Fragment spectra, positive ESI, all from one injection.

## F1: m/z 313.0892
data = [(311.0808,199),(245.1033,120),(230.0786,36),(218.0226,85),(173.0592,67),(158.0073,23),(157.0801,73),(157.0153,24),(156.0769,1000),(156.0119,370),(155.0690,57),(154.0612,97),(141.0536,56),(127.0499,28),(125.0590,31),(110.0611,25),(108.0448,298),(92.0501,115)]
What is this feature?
By mass alone: 156.0769 C6H10N3O2+, 154.0612 C6H8N3O2+, 108.0448 C6H6NO+, 92.0501 C6H6N+. Retention time: 4.4 min.

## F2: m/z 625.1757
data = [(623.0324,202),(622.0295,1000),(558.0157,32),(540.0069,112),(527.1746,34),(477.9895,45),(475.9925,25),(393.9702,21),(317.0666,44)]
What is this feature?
Ion formula C28H33O16+; adduct and structure open. Some main peaks are unassigned, so the spectrum may be mixed. Retention time: 4.0 min.

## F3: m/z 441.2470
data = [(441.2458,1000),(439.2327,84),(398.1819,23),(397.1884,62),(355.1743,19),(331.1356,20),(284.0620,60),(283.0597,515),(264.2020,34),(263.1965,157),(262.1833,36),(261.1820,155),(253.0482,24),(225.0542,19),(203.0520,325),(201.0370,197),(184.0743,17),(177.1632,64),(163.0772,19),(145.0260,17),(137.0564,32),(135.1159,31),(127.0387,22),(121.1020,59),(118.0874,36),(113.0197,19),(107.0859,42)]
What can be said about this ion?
Ion formula probably C21H38NaO8+. This scan alone may not settle the call. Retention time: 4.3 min.

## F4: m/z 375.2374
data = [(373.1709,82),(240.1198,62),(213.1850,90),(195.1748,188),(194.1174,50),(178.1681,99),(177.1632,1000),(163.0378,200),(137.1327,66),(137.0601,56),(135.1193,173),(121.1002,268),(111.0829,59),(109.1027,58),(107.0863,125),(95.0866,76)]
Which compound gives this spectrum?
Losses from the precursor: C6H12O6 to 195.1748. By mass alone: 137.1327 C10H17+, 137.0601 C8H9O2+. Retention time: 3.9 min.

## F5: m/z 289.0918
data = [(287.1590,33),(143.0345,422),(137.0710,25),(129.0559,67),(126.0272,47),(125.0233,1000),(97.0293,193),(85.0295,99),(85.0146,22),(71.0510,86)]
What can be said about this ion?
Tentative formulas, best first: C12H17O8+, score 0.46. Losses from the precursor: C6H10O4 to 143.0345. By mass alone: 143.0345 C6H7O4+, 125.0233 C6H5O3+. Retention time: 0.6 min.

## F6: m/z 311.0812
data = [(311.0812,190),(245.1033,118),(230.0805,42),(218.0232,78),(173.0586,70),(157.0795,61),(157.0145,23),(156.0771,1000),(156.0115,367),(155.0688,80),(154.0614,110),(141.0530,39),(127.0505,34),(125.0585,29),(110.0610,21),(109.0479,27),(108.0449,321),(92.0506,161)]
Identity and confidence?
Main product ions: 156.0771 C6H10N3O2+, 156.0115 C6H6NO2S+, 108.0449 C6H6NO+. [M+H]+ of C12H14N4O4S, probably Sulfadimethoxine, COc1cc(NS(=O)(=O)c2ccc(N)cc2)nc(OC)n1. Retention time: 4.4 min.
Possible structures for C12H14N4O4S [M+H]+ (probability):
Sulfadimethoxine, COc1cc(NS(=O)(=O)c2ccc(N)cc2)nc(OC)n1 0.79
sulphamoprine, COc1cc(OC)nc(NS(=O)(=O)c2ccc(N)cc2)n1 0.09
Sulfadoxine, COc1ncnc(NS(=O)(=O)c2ccc(N)cc2)c1OC 0.05
something else 0.07

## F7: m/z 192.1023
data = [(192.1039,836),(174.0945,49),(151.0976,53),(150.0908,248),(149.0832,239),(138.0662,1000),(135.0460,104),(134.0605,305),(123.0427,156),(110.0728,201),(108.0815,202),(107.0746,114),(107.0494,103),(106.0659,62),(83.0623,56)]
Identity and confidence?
Losses from the precursor: C2H2O to 150.0908. By mass alone: 151.0976 C7H11N4+, 138.0662 C6H8N3O+, 107.0494 C7H7O+. Retention time: 2.8 min.

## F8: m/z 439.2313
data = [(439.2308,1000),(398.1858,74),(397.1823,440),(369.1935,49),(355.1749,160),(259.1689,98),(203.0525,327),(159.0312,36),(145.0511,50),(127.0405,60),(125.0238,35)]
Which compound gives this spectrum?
Losses from the precursor: C6H12O6 to 259.1689. By mass alone: 145.0511 C7H5N4+, 125.0238 C6H5O3+. Retention time: 4.4 min.

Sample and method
Source given for the study: food fermentation metagenome
Instrument: maXis
Run details: extract: ethanol; food item: relief tonics; material: plant; method: C18 RP-UHPLC, positive mode, maXis Impact
Title: GFOP - Food - Plate6 chocolate tea egg
